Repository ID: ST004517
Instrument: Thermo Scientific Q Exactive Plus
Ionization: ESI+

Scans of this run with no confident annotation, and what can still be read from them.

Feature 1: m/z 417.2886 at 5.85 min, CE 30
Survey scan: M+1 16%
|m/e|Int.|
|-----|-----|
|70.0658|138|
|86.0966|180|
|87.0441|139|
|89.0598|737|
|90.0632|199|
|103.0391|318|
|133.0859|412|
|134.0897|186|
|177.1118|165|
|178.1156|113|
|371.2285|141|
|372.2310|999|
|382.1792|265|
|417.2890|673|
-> C18H42NO9+; most likely C18H38O9 as [M+NH4]+. No structure assigned. The selected precursor is its M+1 isotope peak. Estimated probability 0.71.

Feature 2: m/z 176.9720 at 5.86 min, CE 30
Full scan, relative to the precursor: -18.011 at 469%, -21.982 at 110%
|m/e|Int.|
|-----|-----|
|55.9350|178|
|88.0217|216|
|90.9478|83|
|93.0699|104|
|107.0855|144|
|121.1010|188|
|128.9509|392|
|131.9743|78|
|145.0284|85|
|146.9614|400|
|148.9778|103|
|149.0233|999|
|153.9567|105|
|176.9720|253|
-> Reads as inorganic or metal-containing ion. Estimated probability 0.80.

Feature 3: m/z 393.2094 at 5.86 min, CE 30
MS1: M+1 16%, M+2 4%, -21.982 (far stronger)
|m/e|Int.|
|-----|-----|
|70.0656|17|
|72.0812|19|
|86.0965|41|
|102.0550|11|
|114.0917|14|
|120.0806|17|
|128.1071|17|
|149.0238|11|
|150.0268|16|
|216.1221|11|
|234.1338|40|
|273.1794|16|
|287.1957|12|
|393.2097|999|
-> By mass alone: 128.1071 C7H14NO+, 120.0806 C8H10N+, 114.0917 C6H12NO+, 102.0550 C4H8NO2+, 86.0965 C5H12N+, 72.0812 C4H10N+, 70.0656 C4H8N+.

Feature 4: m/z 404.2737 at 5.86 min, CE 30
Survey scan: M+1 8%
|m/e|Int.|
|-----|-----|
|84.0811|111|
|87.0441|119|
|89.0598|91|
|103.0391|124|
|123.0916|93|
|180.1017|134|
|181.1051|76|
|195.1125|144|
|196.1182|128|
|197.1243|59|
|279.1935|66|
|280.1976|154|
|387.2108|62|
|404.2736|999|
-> By mass alone: 123.0916 C7H11N2+, 103.0391 C4H7O3+, 89.0598 C4H9O2+, 87.0441 C4H7O2+, 84.0811 C5H10N+.

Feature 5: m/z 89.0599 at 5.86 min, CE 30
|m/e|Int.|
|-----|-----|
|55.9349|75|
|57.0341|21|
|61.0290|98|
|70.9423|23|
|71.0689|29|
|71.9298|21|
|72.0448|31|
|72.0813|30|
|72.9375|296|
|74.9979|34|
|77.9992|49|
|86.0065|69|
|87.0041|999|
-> Composition C4H9O2+; not identified further. A better scan would help confirm this. Some main peaks are unassigned, so the spectrum may be mixed. The spectrum may be mixed.

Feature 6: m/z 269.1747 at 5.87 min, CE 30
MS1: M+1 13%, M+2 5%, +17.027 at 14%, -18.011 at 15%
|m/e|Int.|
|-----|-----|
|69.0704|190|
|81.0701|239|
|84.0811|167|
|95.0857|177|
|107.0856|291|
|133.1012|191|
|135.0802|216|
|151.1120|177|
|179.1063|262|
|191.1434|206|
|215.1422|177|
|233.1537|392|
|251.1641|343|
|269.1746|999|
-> Losses from the precursor: H2O to 251.1641, 2 H2O to 233.1537, 3 H2O to 215.1422. By mass alone: 151.1120 C10H15O+, 135.0802 C9H11O+, 133.1012 C10H13+, 107.0856 C8H11+, 95.0857 C7H11+, 84.0811 C5H10N+, 81.0701 C6H9+, 69.0704 C5H9+.

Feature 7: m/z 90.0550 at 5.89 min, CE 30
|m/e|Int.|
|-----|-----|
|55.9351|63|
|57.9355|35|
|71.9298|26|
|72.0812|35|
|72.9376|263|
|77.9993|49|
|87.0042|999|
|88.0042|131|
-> Composition C3H8NO2+; not identified further. Some main peaks are unassigned, so the spectrum may be mixed. The spectrum may be mixed.

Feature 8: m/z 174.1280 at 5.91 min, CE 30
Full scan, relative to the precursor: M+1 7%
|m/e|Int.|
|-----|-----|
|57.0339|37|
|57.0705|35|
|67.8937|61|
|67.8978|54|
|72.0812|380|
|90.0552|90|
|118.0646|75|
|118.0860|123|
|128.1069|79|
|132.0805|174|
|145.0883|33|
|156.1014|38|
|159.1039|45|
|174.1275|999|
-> C12H16N+; most likely C12H15N as [M+H]+. No structure assigned. Estimated probability 0.74.
Peak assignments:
  m/z 57.0705 C4H9+
  m/z 72.0812 C4H10N+
  m/z 118.0646 C8H8N+ (C4H8 lost)
  m/z 132.0805 C9H10N+ (C3H6 lost)
  m/z 159.1039 C11H13N+•
  m/z 174.1275 C12H16N+ precursor
Possible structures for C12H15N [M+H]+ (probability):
  0.28 2,2,4-Trimethyl-1,2-dihydroquinoline, CC1=CC(C)(C)Nc2ccccc21
  0.72 none of these

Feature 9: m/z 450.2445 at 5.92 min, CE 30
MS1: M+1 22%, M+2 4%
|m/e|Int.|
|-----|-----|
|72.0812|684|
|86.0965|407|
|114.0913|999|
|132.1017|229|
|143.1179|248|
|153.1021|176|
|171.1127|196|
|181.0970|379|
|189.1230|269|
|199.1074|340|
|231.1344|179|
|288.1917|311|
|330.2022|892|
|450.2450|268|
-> Losses from the precursor: C6H10O5 to 288.1917. By mass alone: 171.1127 C8H15N2O2+, 153.1021 C8H13N2O+, 143.1179 C7H15N2O+, 132.1017 C6H14NO2+, 114.0913 C6H12NO+, 86.0965 C5H12N+, 72.0812 C4H10N+. Tentative formulas, best first: C19H36N3O9+ (score 0.47, explains 97%).

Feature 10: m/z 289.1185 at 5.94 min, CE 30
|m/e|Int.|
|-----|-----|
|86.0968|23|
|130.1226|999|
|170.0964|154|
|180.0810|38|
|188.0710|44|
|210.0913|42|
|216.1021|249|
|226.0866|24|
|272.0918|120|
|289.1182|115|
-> Composition C15H17N2O4+; not identified further. A better scan would help confirm this. The spectrum may be mixed.

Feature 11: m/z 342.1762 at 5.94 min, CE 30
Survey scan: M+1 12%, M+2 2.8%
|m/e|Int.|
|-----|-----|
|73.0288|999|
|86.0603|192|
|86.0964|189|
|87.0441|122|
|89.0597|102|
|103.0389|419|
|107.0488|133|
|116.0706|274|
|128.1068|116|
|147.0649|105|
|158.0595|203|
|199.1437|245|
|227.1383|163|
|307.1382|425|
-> Ion formula probably C13H28NO9+. Estimated probability 0.75.
Peak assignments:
  m/z 73.0288 C3H5O2+
  m/z 87.0441 C4H7O2+
  m/z 89.0597 C4H9O2+
  m/z 103.0389 C4H7O3+
  m/z 107.0488 C7H7O+
  m/z 147.0649 C6H11O4+
  m/z 158.0595 C10H8NO+
  m/z 307.1382 C13H23O8+ (H2O + NH3 lost)

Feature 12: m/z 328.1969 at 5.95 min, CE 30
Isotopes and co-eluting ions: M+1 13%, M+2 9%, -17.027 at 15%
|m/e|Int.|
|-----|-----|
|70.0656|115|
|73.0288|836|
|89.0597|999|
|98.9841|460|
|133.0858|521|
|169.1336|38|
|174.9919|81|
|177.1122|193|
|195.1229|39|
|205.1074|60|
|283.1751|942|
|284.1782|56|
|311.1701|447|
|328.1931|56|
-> [M+NH4]+ of C13H26O8, probably O=COCCOCCOCCOCCOCCOCCO. Likely class: Carboxylic acids and derivatives. Estimated probability 0.73.
Peak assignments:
  m/z 73.0288 C3H5O2+
  m/z 89.0597 C4H9O2+ (piece *CCOCCO)
  m/z 133.0858 C6H13O3+ (piece *CCOCCOCCO)
  m/z 177.1122 C8H17O4+ (piece *CCOCCOCCOCCO)
  m/z 283.1751 C12H27O7+ (CH3NO lost)
  m/z 311.1701 C13H27O8+ (NH3 lost)
  m/z 328.1931 C13H30NO8+ precursor
Possible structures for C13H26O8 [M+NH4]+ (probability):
  0.73 O=COCCOCCOCCOCCOCCOCCO
  0.27 none of these

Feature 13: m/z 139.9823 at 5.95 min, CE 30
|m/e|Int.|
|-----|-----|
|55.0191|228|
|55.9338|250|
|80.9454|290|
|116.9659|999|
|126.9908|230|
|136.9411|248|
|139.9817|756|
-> Reads as inorganic or metal-containing ion. Estimated probability 0.65.

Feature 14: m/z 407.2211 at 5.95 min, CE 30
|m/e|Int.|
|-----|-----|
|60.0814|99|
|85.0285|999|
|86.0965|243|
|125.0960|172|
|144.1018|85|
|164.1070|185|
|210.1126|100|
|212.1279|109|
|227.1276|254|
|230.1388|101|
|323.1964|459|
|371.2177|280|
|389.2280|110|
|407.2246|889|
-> Tentative formulas, best first: C18H35N2O6S+ (score 0.76, explains 93%). The first would be C18H34N2O6S as [M+H]+. If C18H35N2O6S+: fragment formulas: 371.2177 C18H31N2O6+, 323.1964 C17H27N2O4+, 230.1388 C11H20NO4+, 227.1276 C12H19O4+, 212.1279 C11H18NO3+, 210.1126 C11H16NO3+, 164.1070 C10H14NO+, 144.1018 C7H14NO2+, 125.0960 C8H13O+, 86.0965 C5H12N+, 85.0285 C4H5O2+, 60.0814 C3H10N+. The spectrum may be mixed.

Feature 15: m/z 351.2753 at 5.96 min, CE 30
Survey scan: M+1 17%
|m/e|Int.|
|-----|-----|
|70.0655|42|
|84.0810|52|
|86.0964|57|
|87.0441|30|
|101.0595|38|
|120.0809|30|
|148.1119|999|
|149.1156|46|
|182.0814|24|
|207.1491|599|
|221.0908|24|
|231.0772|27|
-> Tentative formulas, best first: C19H35N4O2+ (score 0.87, explains 87%). The first would be C19H34N4O2 as [M+H]+. If C19H35N4O2+: main product ions: 207.1491 C12H19N2O+, 148.1119 C10H14N+, 86.0964 C5H12N+, 84.0810 C5H10N+, 70.0655 C4H8N+.

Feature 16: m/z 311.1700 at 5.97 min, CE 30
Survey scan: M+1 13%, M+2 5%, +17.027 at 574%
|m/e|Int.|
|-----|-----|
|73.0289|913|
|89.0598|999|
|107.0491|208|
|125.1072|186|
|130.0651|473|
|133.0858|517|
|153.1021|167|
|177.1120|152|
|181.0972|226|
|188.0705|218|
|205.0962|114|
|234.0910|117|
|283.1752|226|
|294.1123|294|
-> C13H27O8+; most likely C13H26O8 as [M+H]+. No structure assigned. A better scan would help confirm this. Estimated probability 0.90.
Peak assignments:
  m/z 73.0289 C3H5O2+
  m/z 89.0598 C4H9O2+
  m/z 107.0491 C7H7O+
  m/z 133.0858 C6H13O3+
  m/z 177.1120 C8H17O4+
  m/z 283.1752 C12H27O7+ (CO lost)
Possible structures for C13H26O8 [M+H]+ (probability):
  0.17 O=COCCOCCOCCOCCOCCOCCO
  0.83 none of these

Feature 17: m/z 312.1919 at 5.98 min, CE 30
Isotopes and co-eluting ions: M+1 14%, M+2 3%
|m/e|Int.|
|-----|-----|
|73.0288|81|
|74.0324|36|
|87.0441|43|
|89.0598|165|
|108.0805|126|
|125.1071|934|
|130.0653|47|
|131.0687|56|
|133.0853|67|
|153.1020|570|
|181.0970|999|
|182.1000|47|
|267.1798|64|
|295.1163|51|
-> Tentatively H-Tyr-Leu-OH, CC(C)CC(NC(=O)C(N)Cc1ccc(O)cc1)C(=O)O or a related isomer (C15H22N2O4, [M+NH4]+). This ion alone may not settle the call. Estimated probability 0.51.
Peak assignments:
  m/z 73.0288 C3H5O2+
  m/z 87.0441 C4H7O2+
  m/z 108.0805 C7H10N+
  m/z 125.1071 C7H13N2+
  m/z 130.0653 C9H8N+
  m/z 153.1020 C8H13N2O+
  m/z 181.0970 C9H13N2O2+

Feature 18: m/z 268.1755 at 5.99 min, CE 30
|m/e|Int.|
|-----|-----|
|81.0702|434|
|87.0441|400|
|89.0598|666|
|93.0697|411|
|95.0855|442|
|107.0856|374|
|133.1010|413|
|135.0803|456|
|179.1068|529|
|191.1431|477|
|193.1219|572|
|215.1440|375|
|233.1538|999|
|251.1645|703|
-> Ion formula probably C11H26NO6+. This spectrum alone may not be enough to confirm it. Estimated probability 0.59.
Peak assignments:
  m/z 81.0702 C6H9+
  m/z 87.0441 C4H7O2+
  m/z 89.0598 C4H9O2+
  m/z 93.0697 C7H9+
  m/z 95.0855 C7H11+
  m/z 107.0856 C8H11+
  m/z 133.1010 C10H13+
  m/z 135.0803 C9H11O+
  m/z 179.1068 C11H15O2+ (H11NO4 lost)

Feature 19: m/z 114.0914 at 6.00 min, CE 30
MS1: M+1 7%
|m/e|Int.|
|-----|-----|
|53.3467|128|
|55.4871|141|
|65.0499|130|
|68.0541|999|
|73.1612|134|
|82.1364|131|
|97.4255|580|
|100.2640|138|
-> Composition C6H12NO+; not identified further. This ion alone may not settle the call. Some main peaks are unassigned, so the spectrum may be mixed.

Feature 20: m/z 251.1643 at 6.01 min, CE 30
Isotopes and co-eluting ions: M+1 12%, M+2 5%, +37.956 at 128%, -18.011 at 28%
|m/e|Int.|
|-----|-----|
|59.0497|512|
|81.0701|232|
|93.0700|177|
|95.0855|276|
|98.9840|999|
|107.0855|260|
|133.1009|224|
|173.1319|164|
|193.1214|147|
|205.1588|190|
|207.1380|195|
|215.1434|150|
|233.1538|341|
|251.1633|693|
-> Composition C15H23O3+; not identified further. Estimated probability 1.00.
Peak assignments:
  m/z 59.0497 C3H7O+
  m/z 81.0701 C6H9+
  m/z 93.0700 C7H9+
  m/z 95.0855 C7H11+
  m/z 107.0855 C8H11+
  m/z 133.1009 C10H13+
  m/z 173.1319 C13H17+ (C2H6O3 lost)
  m/z 193.1214 C12H17O2+ (C3H6O lost)
  m/z 205.1588 C14H21O+ (CH2O2 lost)
  m/z 207.1380 C13H19O2+ (C2H4O lost)
  m/z 215.1434 C15H19O+ (2 H2O lost)
  m/z 233.1538 C15H21O2+ (H2O lost)
  m/z 251.1633 C15H23O3+ precursor

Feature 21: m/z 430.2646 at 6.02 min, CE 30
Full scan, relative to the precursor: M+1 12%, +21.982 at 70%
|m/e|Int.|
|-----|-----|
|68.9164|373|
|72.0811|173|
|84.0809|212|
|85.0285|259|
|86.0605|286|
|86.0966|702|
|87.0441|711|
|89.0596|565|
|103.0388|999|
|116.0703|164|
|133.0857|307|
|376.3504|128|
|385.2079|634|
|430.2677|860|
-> Losses from the precursor: C2H7N to 385.2079. Tentative formulas, best first: C18H40NO10+ (score 0.82, explains 73%). If C18H40NO10+: peaks explained: 385.2079 C16H33O10+, 133.0857 C6H13O3+, 103.0388 C4H7O3+, 89.0596 C4H9O2+, 87.0441 C4H7O2+, 85.0285 C4H5O2+.

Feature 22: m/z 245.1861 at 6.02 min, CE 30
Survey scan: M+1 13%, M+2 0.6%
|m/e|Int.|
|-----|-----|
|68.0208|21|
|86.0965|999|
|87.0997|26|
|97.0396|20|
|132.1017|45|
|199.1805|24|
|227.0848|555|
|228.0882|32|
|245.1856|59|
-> C12H25N2O3+; most likely C12H24N2O3 as [M+H]+. No structure assigned. This spectrum alone may not be enough to confirm it. Estimated probability 0.70.
Peak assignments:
  m/z 86.0965 C5H12N+
  m/z 132.1017 C6H14NO2+
  m/z 245.1856 C12H25N2O3+ precursor
Possible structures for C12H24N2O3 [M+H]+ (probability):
  0.28 Leucylleucine, CC(C)CC(N)C(=O)NC(CC(C)C)C(=O)O
  0.03 H-Leu-Ile-OH, CCC(C)C(NC(=O)C(N)CC(C)C)C(=O)O
  0.69 none of these

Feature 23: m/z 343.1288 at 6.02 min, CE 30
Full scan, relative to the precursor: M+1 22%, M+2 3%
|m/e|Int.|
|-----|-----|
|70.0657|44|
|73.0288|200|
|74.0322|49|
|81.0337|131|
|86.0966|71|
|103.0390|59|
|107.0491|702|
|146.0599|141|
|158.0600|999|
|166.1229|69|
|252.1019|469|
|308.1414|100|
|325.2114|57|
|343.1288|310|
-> Tentative formulas, best first: C18H19N2O5+ (score 0.79, explains 83%). The first would be C18H18N2O5 as [M+H]+. If C18H19N2O5+: fragment formulas: 252.1019 C16H14NO2+, 158.0600 C10H8NO+, 146.0599 C9H8NO+, 107.0491 C7H7O+, 103.0390 C4H7O3+, 86.0966 C5H12N+, 81.0337 C5H5O+, 73.0288 C3H5O2+, 70.0657 C4H8N+.

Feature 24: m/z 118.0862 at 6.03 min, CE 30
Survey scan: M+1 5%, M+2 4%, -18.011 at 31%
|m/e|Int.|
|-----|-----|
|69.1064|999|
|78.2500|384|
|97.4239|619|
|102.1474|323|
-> Ion formula probably C5H12NO2+. A better scan would help confirm this. Some main peaks are unassigned, so the spectrum may be mixed.

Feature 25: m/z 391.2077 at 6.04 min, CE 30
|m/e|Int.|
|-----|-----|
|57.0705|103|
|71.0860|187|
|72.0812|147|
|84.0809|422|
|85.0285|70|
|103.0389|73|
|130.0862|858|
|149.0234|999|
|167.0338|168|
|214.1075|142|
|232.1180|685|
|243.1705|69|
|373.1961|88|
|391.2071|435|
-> Ion formula probably C17H31N2O8+. This spectrum alone may not be enough to confirm it. Estimated probability 0.78. The spectrum may be mixed.
Peak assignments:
  m/z 57.0705 C4H9+
  m/z 71.0860 C5H11+
  m/z 72.0812 C4H10N+
  m/z 84.0809 C5H10N+
  m/z 85.0285 C4H5O2+
  m/z 103.0389 C4H7O3+
  m/z 130.0862 C6H12NO2+
  m/z 149.0234 C8H5O3+
  m/z 167.0338 C8H7O4+
  m/z 214.1075 C10H16NO4+
  m/z 232.1180 C10H18NO5+
  m/z 243.1705 C12H23N2O3+
  m/z 373.1961 C17H29N2O7+ (H2O lost)
  m/z 391.2071 C17H31N2O8+ precursor

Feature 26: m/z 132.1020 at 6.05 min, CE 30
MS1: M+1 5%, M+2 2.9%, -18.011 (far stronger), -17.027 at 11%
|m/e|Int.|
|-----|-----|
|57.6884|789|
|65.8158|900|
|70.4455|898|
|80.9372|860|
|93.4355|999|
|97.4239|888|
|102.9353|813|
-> Composition C6H14NO2+; not identified further. A better scan would help confirm this. Some main peaks are unassigned, so the spectrum may be mixed.

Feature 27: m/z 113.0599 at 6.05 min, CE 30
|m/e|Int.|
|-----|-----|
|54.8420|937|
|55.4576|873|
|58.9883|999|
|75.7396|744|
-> Composition C6H9O2+; not identified further. May be an in-source fragment. Some main peaks are unassigned, so the spectrum may be mixed. The spectrum may be mixed.

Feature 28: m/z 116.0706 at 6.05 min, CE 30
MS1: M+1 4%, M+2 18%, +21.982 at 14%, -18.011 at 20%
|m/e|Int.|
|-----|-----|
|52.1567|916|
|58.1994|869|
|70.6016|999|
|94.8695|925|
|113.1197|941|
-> Ion formula probably C5H10NO2+. A better scan would help confirm this. Some main peaks are unassigned, so the spectrum may be mixed.

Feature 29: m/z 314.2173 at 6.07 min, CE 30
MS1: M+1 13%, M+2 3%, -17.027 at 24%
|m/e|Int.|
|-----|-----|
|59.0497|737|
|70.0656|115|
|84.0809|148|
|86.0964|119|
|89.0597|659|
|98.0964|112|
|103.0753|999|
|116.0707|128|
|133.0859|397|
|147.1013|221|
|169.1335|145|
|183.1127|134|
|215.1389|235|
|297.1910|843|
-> [M+NH4]+ of C13H28O7, probably hexaethylene glycol monomethyl ether, COCCOCCOCCOCCOCCOCCO. Likely class: Organooxygen compounds. Estimated probability 0.76.
Peak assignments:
  m/z 59.0497 C3H7O+
  m/z 89.0597 C4H9O2+
  m/z 103.0753 C5H11O2+ (piece *CCOCCOC)
  m/z 133.0859 C6H13O3+
  m/z 147.1013 C7H15O3+ (piece *CCOCCOCCOC)
  m/z 297.1910 C13H29O7+ (NH3 lost)
Possible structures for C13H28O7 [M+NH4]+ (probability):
  0.76 hexaethylene glycol monomethyl ether, COCCOCCOCCOCCOCCOCCO
  0.24 none of these
